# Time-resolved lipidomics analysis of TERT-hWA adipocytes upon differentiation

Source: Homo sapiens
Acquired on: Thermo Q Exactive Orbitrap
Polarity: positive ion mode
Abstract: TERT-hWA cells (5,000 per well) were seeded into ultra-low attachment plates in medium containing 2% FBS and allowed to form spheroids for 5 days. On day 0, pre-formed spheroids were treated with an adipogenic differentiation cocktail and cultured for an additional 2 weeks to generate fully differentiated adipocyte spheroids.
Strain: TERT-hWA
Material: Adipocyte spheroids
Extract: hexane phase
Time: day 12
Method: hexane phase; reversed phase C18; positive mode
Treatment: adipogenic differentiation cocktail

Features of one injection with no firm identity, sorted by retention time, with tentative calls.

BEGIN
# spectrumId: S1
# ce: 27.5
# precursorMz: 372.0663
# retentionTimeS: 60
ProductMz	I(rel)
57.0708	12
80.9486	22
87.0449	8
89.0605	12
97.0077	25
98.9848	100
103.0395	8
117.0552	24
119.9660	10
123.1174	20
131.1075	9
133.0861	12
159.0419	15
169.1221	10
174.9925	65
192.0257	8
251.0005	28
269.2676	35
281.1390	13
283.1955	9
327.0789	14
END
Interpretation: Fragments with one fitting formula: 131.1075 C7H15O2+, 123.1174 C9H15+, 117.0552 C5H9O3+, 103.0395 C4H7O3+, 89.0605 C4H9O2+, 87.0449 C4H7O2+, 57.0708 C4H9+. No confident formula. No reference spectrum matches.

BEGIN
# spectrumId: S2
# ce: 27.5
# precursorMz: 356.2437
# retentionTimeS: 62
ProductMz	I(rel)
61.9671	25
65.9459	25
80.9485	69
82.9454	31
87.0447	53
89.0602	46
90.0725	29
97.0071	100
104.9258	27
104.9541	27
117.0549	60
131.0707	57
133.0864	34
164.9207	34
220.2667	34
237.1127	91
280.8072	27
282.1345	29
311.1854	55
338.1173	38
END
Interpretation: Tentative composition C19H34NO5+. A better scan would help confirm this. The spectrum may be mixed.

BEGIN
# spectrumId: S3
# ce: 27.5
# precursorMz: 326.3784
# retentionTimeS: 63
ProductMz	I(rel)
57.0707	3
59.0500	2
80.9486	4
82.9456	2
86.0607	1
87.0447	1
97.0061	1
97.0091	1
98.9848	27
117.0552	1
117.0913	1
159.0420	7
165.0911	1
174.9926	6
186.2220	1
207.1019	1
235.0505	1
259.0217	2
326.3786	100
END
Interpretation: Fragments with one fitting formula: 117.0913 C6H13O2+, 59.0500 C3H7O+, 57.0707 C4H9+. No confident formula. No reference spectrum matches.

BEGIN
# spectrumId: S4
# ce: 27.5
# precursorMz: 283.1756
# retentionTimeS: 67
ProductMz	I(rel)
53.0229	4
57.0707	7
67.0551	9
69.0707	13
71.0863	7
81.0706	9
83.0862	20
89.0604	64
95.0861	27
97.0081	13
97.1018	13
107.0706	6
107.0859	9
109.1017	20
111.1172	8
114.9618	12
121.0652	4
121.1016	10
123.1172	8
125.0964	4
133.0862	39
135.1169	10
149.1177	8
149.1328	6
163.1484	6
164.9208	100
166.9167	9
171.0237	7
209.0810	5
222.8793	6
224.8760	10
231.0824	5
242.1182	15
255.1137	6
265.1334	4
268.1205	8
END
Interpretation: Ion formula C12H27O7+; adduct and structure open. A better scan would help confirm this. Estimated probability 0.98. The spectrum may be mixed.
Assigned peaks: 57.0707 C4H9+; 67.0551 C5H7+; 69.0707 C5H9+; 71.0863 C5H11+; 81.0706 C6H9+; 83.0862 C6H11+; 89.0604 C4H9O2+; 95.0861 C7H11+; 97.1018 C7H13+; 107.0706 C4H11O3+; 107.0859 C8H11+; 109.1017 C8H13+; 111.1172 C8H15+; 121.0652 C8H9O+; 121.1016 C9H13+; 123.1172 C9H15+; 125.0964 C8H13O+; 133.0862 C6H13O3+; 135.1169 C10H15+; 149.1177 C7H17O3+; 149.1328 C11H17+

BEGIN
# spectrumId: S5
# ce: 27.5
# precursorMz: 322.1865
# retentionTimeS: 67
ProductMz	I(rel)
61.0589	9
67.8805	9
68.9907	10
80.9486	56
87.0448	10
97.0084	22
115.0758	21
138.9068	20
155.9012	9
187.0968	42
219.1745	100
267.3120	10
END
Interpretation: Fragments with one fitting formula: 115.0758 C6H11O2+, 87.0448 C4H7O2+. No confident formula. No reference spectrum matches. The spectrum may be mixed.

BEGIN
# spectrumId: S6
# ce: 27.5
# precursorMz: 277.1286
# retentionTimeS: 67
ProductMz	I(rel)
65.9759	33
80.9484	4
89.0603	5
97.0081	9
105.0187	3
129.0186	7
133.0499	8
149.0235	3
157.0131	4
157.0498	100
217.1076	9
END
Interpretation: [M+H]+ of C12H20O7, probably Triethyl citrate, CCOC(=O)CC(O)(CC(=O)OCC)C(=O)OCC. Class: Carboxylic acids and derivatives. Estimated probability 0.89. The spectrum may be mixed.
Candidates for C12H20O7 [M+H]+, with the chance of each: Triethyl citrate, CCOC(=O)CC(O)(CC(=O)OCC)C(=O)OCC (0.89); none of these (0.11)
Assigned peaks: 89.0603 C4H9O2+ (piece *CC(=O)OCC); 129.0186 C5H5O4+; 133.0499 C5H9O4+; 157.0498 C7H9O4+; 217.1076 C10H17O5+ (loss of C2H4O2)

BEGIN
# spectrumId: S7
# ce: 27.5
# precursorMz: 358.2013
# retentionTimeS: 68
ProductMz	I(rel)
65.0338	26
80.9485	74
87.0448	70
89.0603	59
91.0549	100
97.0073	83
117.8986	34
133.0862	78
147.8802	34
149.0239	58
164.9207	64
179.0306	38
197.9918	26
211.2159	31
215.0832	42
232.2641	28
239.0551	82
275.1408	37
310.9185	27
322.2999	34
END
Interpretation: Tentative composition C21H28NO4+. Much of the strong signal is not assigned to this ion.

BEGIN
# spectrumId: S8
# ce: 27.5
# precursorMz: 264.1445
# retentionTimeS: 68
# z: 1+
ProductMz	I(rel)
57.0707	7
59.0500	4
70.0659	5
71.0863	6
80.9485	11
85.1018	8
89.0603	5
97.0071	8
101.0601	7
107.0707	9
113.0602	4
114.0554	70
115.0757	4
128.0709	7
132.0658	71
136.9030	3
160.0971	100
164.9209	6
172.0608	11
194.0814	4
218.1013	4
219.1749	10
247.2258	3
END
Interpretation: Tentative composition C11H22NO6+. Estimated probability 0.86.
Assigned peaks: 57.0707 C4H9+; 59.0500 C3H7O+; 70.0659 C4H8N+; 71.0863 C5H11+; 85.1018 C6H13+; 89.0603 C4H9O2+; 101.0601 C5H9O2+; 107.0707 C4H11O3+; 113.0602 C6H9O2+; 114.0554 C5H8NO2+; 128.0709 C6H10NO2+; 132.0658 C5H10NO3+; 160.0971 C7H14NO3+; 194.0814 C10H12NO3+ (loss of CH10O3)

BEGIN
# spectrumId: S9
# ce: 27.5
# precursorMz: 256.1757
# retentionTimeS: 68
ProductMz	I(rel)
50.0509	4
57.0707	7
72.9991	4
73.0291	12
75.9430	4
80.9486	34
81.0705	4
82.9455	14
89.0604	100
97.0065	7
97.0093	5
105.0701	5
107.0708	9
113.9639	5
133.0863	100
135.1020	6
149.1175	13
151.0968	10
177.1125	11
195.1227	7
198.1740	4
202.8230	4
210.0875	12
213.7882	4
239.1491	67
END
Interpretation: [M+NH4]+ of C10H22O6, probably pentaethylene glycol, OCCOCCOCCOCCOCCO. Class: Organooxygen compounds. Estimated probability 0.87. The spectrum may be mixed.
Candidates for C10H22O6 [M+NH4]+, with the chance of each: pentaethylene glycol, OCCOCCOCCOCCOCCO (0.87); none of these (0.13)
Assigned peaks: 57.0707 C4H9+; 73.0291 C3H5O2+; 89.0604 C4H9O2+ (piece *CCOCCO); 105.0701 C8H9+; 107.0708 C4H11O3+ (piece *OCCOCCO); 133.0863 C6H13O3+ (piece *CCOCCOCCO); 135.1020 C6H15O3+ (piece *CCOCCOCCO); 149.1175 C7H17O3+; 151.0968 C6H15O4+ (piece *OCCOCCOCCO); 177.1125 C8H17O4+ (piece *CCOCCOCCOCCO); 195.1227 C8H19O5+ (piece *OCCOCCOCCOCCO); 239.1491 C10H23O6+ (loss of NH3)

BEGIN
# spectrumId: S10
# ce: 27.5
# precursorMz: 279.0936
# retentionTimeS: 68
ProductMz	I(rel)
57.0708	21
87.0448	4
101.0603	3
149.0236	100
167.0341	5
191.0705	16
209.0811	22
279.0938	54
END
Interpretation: Tentative composition C18H16OP+. A better scan would help confirm this. Much of the strong signal is not assigned to this ion. The spectrum may be mixed.

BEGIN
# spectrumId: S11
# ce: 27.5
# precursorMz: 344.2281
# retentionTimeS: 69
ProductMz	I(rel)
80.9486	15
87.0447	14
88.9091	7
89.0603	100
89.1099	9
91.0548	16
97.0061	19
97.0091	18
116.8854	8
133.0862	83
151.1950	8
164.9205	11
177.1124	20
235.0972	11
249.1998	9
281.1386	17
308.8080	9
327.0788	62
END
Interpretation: Tentatively heptaethylene glycol, OCCOCCOCCOCCOCCOCCOCCO (C14H30O8, [M+NH4]+). Class: Organooxygen compounds. Estimated probability 0.67. The spectrum may be mixed.
Candidates for C14H30O8 [M+NH4]+, with the chance of each: heptaethylene glycol, OCCOCCOCCOCCOCCOCCOCCO (0.67); none of these (0.33)
Assigned peaks: 87.0447 C4H7O2+; 89.0603 C4H9O2+; 91.0548 C7H7+; 133.0862 C6H13O3+; 177.1124 C8H17O4+

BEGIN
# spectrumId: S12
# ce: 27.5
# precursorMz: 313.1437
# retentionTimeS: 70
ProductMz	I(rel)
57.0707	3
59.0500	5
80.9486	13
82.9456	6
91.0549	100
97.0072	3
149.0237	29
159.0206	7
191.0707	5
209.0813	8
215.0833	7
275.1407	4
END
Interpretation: [M+H]+ of C19H20O4; probably Benzyl butyl phthalate, CCCCOC(=O)c1ccccc1C(=O)OCc1ccccc1 or a near isomer. Class: Benzene and substituted derivatives. Estimated probability 0.82.
Candidates for C19H20O4 [M+H]+, with the chance of each: Benzyl butyl phthalate, CCCCOC(=O)c1ccccc1C(=O)OCc1ccccc1 (0.82); none of these (0.18)
Assigned peaks: 59.0500 C3H7O+; 91.0549 C7H7+; 149.0237 C8H5O3+; 191.0707 C11H11O3+; 209.0813 C11H13O4+

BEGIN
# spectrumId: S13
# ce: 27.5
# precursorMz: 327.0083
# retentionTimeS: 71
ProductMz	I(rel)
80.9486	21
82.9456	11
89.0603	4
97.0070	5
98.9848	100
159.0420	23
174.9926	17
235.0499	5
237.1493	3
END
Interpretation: Tentative composition C9H19Cl3O4P+. The spectrum may be mixed.

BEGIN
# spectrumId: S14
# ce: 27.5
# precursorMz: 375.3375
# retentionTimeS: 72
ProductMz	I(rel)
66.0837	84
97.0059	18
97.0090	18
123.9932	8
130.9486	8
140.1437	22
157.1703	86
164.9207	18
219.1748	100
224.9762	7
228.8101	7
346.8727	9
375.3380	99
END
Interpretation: Fragments with one fitting formula: 157.1703 C9H21N2+, 140.1437 C9H18N+. No confident formula. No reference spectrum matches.

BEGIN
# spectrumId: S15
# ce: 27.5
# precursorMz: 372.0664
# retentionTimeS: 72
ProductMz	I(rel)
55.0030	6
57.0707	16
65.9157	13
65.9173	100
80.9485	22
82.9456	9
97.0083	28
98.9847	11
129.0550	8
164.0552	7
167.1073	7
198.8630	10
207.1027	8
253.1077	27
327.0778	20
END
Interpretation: Fragments with one fitting formula: 129.0550 C6H9O3+, 57.0707 C4H9+. No confident formula. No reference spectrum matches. The spectrum may be mixed.

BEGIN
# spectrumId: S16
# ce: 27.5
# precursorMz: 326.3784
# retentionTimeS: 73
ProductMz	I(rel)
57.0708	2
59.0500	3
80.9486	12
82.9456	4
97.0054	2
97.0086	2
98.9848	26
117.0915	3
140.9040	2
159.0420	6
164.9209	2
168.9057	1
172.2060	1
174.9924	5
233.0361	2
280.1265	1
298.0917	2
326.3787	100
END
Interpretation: Fragments with one fitting formula: 117.0915 C6H13O2+, 59.0500 C3H7O+, 57.0708 C4H9+. No confident formula. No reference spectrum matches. The spectrum may be mixed.
